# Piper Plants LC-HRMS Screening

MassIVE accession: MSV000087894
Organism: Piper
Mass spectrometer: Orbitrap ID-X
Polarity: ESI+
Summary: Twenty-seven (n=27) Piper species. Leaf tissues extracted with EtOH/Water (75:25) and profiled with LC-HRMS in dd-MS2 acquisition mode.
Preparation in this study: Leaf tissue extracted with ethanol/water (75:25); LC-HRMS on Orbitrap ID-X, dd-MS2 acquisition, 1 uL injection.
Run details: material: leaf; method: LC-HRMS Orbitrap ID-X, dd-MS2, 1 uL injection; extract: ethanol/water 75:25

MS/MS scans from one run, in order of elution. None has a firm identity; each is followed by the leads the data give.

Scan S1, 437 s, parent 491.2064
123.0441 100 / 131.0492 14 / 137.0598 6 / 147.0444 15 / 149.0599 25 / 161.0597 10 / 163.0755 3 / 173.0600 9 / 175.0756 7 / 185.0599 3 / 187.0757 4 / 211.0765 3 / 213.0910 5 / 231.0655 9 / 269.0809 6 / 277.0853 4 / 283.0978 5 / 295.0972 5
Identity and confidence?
Small ions: 137.0598 C8H9O2+, 123.0441 C7H7O2+. Formula candidates: C29H31O7+ 0.88. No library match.

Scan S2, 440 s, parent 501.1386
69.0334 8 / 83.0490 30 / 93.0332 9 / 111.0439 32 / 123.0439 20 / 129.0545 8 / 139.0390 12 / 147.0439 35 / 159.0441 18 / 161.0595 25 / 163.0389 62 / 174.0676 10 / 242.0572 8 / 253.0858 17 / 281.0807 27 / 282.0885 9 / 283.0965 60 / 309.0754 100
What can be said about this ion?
Small ions: 139.0390 C7H7O3+, 129.0545 C6H9O3+, 123.0439 C7H7O2+, 111.0439 C6H7O2+, 93.0332 C6H5O+, 83.0490 C5H7O+, 69.0334 C4H5O+. Formula candidates: C25H25O11+ 0.80. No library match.

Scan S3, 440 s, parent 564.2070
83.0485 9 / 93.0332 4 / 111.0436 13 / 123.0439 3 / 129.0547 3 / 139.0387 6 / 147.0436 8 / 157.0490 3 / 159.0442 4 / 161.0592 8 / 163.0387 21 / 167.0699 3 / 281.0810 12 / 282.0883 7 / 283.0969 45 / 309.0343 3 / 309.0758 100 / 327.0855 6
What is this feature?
Ion formula probably C27H34NO12+.

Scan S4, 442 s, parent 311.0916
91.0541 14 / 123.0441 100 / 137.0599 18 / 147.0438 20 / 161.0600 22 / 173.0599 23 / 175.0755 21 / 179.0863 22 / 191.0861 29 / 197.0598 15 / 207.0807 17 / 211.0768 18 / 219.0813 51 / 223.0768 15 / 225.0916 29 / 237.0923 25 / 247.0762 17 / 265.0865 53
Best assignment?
Neutral losses: CH2O2 to 265.0865, CH2O2 + H2O to 247.0762, C3H2O3 to 225.0916. C18H15O5+; most likely C18H14O5 as [M+H]+. No structure assigned.

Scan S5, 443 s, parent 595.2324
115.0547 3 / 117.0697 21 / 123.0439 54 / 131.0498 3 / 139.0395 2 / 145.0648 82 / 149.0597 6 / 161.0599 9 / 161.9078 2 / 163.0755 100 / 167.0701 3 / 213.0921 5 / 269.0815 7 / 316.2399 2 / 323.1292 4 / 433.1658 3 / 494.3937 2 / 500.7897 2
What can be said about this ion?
Small ions: 123.0439 C7H7O2+, 117.0697 C9H9+. No confident formula. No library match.

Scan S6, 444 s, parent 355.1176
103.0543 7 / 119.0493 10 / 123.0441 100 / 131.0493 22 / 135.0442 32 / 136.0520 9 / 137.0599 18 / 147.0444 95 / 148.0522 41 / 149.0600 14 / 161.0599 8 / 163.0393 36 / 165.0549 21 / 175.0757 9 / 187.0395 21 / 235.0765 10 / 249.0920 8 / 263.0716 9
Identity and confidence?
C20H19O6+; most likely C20H18O6 as [M+H]+. No structure assigned.

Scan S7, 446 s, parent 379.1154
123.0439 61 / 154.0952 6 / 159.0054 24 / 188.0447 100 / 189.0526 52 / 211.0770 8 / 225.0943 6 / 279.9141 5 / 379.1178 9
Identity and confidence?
Ion formula probably C20H20NaO6+.

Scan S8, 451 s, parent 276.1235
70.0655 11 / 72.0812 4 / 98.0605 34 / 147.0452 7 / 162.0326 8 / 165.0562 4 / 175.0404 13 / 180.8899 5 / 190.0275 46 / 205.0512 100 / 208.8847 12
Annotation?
Ion formula C15H18NO4+; adduct and structure open. A better scan would help confirm this.
